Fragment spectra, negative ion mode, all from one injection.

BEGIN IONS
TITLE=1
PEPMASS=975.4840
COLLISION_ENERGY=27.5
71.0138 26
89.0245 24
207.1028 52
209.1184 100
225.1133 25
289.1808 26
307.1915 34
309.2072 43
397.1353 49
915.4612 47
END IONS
Small ions: 89.0245 C3H5O3-, 71.0138 C3H3O2-. Commonly read as 89.0245 (lactate), though other structures fit.

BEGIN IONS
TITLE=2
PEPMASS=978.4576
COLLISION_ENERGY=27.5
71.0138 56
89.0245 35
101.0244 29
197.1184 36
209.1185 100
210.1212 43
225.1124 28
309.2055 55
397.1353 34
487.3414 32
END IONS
Small ions: 101.0244 C4H5O3-, 89.0245 C3H5O3-, 71.0138 C3H3O2-. Commonly read as 89.0245 (lactate), though other structures fit.

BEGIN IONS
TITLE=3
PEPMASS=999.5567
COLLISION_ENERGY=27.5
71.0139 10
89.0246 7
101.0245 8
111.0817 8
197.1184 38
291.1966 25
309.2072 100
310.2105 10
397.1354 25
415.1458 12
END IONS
Small ions: 111.0817 C7H11O-, 101.0245 C4H5O3-, 89.0246 C3H5O3-, 71.0139 C3H3O2-.

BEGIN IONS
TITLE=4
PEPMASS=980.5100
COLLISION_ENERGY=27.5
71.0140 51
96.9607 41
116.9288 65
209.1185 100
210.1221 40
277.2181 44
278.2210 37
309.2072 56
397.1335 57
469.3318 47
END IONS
Small ions: 71.0140 C3H3O2-.

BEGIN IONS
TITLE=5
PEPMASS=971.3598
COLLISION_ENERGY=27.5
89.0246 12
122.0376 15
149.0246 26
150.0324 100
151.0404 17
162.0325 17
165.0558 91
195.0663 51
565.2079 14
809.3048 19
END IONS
Small ions: 89.0246 C3H5O3-.

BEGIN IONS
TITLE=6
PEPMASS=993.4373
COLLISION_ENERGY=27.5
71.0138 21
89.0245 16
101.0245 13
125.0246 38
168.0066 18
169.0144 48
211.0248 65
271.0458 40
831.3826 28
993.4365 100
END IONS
Small ions: 125.0246 C6H5O3-, 101.0245 C4H5O3-, 89.0245 C3H5O3-, 71.0138 C3H3O2-. Commonly read as 89.0245 (lactate), though other structures fit.

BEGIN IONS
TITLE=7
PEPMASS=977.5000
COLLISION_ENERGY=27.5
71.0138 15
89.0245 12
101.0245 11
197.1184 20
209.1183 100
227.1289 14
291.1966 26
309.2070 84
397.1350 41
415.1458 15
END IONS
Small ions: 101.0245 C4H5O3-, 89.0245 C3H5O3-, 71.0138 C3H3O2-.

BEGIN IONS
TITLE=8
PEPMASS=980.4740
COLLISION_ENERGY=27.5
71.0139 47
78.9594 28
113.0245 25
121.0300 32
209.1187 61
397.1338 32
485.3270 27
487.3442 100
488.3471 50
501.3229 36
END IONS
Small ions: 113.0245 C5H5O3-, 71.0139 C3H3O2-. Commonly read as 113.0245 (hexuronic acid or hexose fragment), though other structures fit.

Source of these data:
Study organism: Quercus aliena var. acutiserrata
Mass spectrometer: Q Exactive
Study: Reference metabolome of Quercus aliena var. acutiserrata, several tissues, redundant spectra removed
